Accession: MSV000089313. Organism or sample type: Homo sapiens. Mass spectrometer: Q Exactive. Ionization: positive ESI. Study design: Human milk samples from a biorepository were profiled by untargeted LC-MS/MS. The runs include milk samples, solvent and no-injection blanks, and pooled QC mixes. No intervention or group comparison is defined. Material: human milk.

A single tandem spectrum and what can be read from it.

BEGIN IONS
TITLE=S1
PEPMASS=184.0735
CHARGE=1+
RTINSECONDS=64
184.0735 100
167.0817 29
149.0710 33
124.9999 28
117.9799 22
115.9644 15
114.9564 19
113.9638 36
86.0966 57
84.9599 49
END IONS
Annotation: Ion formula C5H15NO4P+; adduct and structure open. Much of the strong signal is not assigned to this ion.
